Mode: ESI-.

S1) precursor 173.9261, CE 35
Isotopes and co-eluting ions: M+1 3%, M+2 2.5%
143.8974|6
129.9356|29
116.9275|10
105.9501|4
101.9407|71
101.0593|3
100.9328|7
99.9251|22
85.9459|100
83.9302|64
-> Likely inorganic or metal-containing ion. (p = 0.80). RT = 419 s

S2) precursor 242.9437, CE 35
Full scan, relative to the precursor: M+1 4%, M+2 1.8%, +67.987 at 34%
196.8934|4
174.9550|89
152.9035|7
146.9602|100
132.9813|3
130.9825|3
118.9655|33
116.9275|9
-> Likely inorganic or metal-containing ion. This scan alone may not settle the call. (p = 0.78). RT = 419 s

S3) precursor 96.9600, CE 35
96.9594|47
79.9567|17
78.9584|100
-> Likely inorganic or metal-containing ion. (p = 0.65) The spectrum may be mixed. RT = 419 s

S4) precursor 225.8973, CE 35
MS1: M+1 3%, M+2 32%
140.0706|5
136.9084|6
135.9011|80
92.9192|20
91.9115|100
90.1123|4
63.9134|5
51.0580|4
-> Likely inorganic or metal-containing ion. (p = 0.80). RT = 419 s

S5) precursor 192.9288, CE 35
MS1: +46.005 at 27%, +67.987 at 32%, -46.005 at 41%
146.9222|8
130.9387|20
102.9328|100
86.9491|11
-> Likely inorganic or metal-containing ion. (p = 0.80). RT = 419 s

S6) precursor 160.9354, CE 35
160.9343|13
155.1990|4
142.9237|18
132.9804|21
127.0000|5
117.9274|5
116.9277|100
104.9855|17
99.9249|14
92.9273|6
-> Likely inorganic or metal-containing ion. (p = 0.80) The spectrum may be mixed. RT = 420 s

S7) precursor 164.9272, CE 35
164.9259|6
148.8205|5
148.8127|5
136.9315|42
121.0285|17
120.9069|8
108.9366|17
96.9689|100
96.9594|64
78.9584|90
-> Likely inorganic or metal-containing ion. (p = 0.80) The spectrum may be mixed. RT = 420 s

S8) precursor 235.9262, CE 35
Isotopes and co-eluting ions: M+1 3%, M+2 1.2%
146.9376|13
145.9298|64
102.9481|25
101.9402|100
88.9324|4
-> Likely inorganic or metal-containing ion. (p = 0.80). RT = 420 s

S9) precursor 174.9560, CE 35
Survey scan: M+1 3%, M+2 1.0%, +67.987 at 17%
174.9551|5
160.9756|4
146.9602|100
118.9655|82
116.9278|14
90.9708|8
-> Probably not a sample metabolite as such: calcium adduct ion, CaC3H3O6-. (p = 0.89). RT = 420 s

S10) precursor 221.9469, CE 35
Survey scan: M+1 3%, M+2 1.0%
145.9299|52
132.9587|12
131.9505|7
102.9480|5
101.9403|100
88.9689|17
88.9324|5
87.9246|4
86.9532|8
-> Likely inorganic or metal-containing ion. (p = 0.80). RT = 420 s

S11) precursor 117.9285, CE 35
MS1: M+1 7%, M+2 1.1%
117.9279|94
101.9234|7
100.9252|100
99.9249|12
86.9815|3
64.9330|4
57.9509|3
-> Likely inorganic or metal-containing ion. This scan alone may not settle the call. (p = 0.78). RT = 421 s

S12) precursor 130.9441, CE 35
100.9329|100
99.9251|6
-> Likely inorganic or metal-containing ion. (p = 0.80). RT = 421 s

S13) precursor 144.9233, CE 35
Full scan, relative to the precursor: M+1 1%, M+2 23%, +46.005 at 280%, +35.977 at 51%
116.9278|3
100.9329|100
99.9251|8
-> Likely inorganic or metal-containing ion. (p = 0.80). RT = 421 s

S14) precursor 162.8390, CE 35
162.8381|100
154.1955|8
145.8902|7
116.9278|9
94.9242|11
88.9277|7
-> Likely inorganic or metal-containing ion. (p = 0.65). RT = 421 s

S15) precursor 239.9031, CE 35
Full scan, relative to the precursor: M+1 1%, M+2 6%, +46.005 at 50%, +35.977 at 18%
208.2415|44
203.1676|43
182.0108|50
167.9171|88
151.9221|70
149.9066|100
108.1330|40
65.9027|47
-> Probably not a sample metabolite as such: iron adduct ion, FeC3H4O7S-. This scan alone may not settle the call. (p = 0.78). RT = 421 s

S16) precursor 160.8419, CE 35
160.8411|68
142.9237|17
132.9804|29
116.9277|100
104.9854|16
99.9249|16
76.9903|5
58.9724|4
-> Likely inorganic or metal-containing ion. (p = 0.80) The spectrum may be mixed. RT = 421 s

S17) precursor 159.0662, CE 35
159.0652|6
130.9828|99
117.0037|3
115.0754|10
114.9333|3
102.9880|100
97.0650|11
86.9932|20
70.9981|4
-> Ion formula C7H11O4-; adduct and structure open. This scan alone may not settle the call. Much of the strong signal is not assigned to this ion. The spectrum may be mixed. RT = 421 s

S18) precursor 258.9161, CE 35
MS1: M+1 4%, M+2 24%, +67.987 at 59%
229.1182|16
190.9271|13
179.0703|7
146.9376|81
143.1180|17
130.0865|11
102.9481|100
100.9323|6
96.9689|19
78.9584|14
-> Likely inorganic or metal-containing ion. (p = 0.80). RT = 421 s

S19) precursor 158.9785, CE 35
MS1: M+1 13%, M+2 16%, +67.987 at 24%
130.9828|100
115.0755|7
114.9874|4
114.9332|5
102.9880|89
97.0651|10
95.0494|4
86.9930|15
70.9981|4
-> Probably not a sample metabolite as such: magnesium adduct ion, MgC3H3O6-. (p = 0.86). RT = 422 s

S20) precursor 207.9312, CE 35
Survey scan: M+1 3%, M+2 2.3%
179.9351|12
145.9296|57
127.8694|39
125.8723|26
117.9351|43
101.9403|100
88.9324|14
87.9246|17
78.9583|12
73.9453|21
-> Likely inorganic or metal-containing ion. (p = 0.80). RT = 422 s

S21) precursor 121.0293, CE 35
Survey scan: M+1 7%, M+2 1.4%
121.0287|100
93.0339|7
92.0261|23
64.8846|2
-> Likely formula C7H6O2 ([M-H]-, ion C7H5O2-). (p = 0.81). RT = 422 s.
Possible structures for C7H6O2 [M-H]- (probability): 4-hydroxybenzaldehyde, O=Cc1ccc(O)cc1, p=0.36; 3-Hydroxybenzaldehyde, O=Cc1cccc(O)c1, p=0.15; 2-Hydroxybenzaldehyde, O=Cc1ccccc1O, p=0.14; not listed, p=0.35
Annotated peaks: 92.0261 C6H4O-•; 93.0339 C6H5O- loss of CO; 121.0287 C7H5O2- precursor

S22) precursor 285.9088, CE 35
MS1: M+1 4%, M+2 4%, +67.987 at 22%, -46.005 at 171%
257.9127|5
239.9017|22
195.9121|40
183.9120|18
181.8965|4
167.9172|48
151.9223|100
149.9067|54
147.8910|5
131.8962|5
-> Likely inorganic or metal-containing ion. (p = 0.80). RT = 422 s

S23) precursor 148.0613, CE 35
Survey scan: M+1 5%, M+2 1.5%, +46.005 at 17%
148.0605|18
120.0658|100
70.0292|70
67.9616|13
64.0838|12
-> Ion formula probably C5H10NO4-. (p = 0.68). RT = 423 s.
Annotated peaks: 70.0292 C3H4NO- loss of C2H6O3; 120.0658 C4H10NO3- loss of CO; 148.0605 C5H10NO4- precursor

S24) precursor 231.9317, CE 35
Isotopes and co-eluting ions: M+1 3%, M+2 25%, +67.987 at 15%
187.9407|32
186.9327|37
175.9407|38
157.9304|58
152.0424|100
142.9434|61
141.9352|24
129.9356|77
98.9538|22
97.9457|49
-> Likely inorganic or metal-containing ion. (p = 0.80). RT = 423 s

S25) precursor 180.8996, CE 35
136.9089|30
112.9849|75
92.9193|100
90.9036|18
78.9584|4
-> Likely inorganic or metal-containing ion. (p = 0.80) The spectrum may be mixed. RT = 423 s

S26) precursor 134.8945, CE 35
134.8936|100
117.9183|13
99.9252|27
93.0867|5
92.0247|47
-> Likely inorganic or metal-containing ion. This scan alone may not settle the call. (p = 0.78) The spectrum may be mixed. RT = 423 s

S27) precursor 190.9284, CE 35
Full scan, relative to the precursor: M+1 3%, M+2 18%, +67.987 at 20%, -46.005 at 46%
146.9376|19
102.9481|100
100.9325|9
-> Likely inorganic or metal-containing ion. (p = 0.80). RT = 424 s

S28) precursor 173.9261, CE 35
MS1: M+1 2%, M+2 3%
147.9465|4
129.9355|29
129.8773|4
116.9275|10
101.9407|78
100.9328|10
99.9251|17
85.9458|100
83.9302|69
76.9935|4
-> Likely inorganic or metal-containing ion. (p = 0.80). RT = 424 s

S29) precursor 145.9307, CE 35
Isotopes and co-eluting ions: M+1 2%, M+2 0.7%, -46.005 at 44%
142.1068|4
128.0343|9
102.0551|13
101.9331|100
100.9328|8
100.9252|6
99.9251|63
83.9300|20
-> Likely inorganic or metal-containing ion. (p = 0.80). RT = 424 s

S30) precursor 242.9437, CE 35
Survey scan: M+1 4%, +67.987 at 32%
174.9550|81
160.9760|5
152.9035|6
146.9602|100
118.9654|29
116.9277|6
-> Likely inorganic or metal-containing ion. This scan alone may not settle the call. (p = 0.78). RT = 424 s

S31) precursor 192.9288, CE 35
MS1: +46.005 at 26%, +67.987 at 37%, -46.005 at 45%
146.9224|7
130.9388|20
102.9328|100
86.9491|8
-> Likely inorganic or metal-containing ion. (p = 0.80). RT = 425 s

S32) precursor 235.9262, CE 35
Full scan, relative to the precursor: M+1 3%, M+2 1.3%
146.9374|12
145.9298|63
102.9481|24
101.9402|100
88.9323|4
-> Likely inorganic or metal-containing ion. (p = 0.80). RT = 425 s

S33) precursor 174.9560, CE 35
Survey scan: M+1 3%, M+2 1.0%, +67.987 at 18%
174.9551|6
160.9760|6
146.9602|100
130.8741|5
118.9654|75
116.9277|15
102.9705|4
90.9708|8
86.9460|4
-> Probably not a sample metabolite as such: calcium adduct ion, CaC3H3O6-. (p = 0.89). RT = 426 s

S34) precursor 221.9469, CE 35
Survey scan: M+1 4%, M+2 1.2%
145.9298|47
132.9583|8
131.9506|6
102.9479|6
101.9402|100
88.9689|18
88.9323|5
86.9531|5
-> Likely inorganic or metal-containing ion. (p = 0.80). RT = 426 s

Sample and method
Source: Homo sapiens
Instrument: Thermo Fusion Tribrid Orbitrap
Treatment: none (non-IBD control)
Clinical group: non-IBD control
Material: colon biopsy
Sample: chromatography: Reversed phase; ACQUITY UPLC CSH C18 (100 x 1 mm, 1.7 um); sample source: Biopsy; factor: Control
Project: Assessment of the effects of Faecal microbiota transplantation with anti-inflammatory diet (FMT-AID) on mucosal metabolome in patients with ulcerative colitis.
